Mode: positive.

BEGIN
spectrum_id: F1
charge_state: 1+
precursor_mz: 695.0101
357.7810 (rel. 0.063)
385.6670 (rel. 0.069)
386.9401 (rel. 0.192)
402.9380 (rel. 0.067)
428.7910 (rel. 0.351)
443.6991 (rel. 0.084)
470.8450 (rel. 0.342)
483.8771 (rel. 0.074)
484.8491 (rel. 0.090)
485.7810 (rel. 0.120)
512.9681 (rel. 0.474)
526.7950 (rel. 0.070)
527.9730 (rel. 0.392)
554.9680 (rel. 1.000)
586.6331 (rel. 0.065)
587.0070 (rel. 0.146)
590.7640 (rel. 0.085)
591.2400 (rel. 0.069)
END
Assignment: Reads as inorganic or metal-containing ion. Estimated probability 0.65. tR 3247 s.

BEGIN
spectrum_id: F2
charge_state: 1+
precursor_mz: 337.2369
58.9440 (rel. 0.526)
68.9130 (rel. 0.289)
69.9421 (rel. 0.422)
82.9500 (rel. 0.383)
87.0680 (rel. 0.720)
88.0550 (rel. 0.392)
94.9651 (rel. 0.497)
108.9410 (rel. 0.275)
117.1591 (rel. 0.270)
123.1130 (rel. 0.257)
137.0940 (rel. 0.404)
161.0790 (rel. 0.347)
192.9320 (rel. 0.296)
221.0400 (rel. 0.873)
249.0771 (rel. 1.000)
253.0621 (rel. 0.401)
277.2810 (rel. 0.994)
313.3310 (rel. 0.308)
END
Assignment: Ion formula probably C20H33O4+. A better scan would help confirm this. Some main peaks are unassigned, so the spectrum may be mixed. tR 3245 s.

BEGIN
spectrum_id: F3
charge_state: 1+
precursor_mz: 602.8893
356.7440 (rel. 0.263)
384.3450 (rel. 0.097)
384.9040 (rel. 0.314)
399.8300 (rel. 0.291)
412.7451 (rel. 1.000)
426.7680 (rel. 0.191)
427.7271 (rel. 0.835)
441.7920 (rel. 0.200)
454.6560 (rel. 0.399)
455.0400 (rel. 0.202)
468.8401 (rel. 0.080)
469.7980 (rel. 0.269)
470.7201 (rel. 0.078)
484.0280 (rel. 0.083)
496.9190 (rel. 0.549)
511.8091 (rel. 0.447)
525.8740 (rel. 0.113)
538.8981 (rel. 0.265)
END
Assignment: Reads as inorganic or metal-containing ion. Estimated probability 0.65. tR 3247 s.

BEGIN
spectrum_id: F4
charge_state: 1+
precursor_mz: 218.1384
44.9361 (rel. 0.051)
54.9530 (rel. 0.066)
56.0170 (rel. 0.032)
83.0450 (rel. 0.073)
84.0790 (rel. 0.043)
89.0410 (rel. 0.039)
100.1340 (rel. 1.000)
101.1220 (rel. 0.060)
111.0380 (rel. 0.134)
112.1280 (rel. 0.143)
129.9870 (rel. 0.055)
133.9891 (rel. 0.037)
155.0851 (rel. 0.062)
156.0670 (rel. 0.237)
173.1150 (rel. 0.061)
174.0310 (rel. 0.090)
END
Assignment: Ion formula probably C10H20NO4+. Some main peaks are unassigned, so the spectrum may be mixed. tR 3247 s.

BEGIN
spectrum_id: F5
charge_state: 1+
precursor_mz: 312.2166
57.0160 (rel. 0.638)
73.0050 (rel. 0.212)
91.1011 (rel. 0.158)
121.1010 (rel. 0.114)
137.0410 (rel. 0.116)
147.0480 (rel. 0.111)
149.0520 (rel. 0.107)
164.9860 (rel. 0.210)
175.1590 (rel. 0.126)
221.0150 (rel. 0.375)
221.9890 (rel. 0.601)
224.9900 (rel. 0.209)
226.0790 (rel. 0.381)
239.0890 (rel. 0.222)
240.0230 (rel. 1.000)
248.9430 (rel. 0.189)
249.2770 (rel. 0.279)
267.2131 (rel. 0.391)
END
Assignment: Ion formula probably C17H30NO4+. A better scan would help confirm this. Some main peaks are unassigned, so the spectrum may be mixed. tR 3247 s.

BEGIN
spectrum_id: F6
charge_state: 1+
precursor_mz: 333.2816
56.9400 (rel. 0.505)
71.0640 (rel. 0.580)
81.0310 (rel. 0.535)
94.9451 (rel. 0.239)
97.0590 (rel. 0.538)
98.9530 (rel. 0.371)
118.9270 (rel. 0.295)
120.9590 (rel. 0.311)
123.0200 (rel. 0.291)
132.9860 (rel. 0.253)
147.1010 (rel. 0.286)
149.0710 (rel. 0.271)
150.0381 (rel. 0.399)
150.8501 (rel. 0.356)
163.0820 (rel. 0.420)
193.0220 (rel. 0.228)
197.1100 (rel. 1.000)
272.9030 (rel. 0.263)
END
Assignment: No formula scored well. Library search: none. tR 3245 s.

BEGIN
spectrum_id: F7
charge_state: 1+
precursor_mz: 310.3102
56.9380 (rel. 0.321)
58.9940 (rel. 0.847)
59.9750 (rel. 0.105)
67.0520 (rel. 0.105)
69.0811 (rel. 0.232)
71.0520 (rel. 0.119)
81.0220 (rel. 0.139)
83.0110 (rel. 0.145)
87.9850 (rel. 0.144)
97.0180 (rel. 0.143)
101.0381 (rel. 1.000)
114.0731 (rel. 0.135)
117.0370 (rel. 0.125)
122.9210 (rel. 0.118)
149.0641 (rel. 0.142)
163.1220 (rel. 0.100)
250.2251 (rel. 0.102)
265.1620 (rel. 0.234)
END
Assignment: Ion formula probably C20H40NO+. Some main peaks are unassigned, so the spectrum may be mixed. tR 3245 s.

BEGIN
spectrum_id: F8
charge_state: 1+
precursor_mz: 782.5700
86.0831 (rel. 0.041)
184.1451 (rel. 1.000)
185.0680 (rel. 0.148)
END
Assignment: Probably PC 36:4, C44H80NO8P, as [M+H]+. Estimated probability 0.75. tR 3245 s.
Peaks:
- 185.0680: C8H11NO4+•

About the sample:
Species: Homo sapiens
Acquired on: Orbitrap Eclipse
Method: MS/MS in quadrupole linear ion trap
Material: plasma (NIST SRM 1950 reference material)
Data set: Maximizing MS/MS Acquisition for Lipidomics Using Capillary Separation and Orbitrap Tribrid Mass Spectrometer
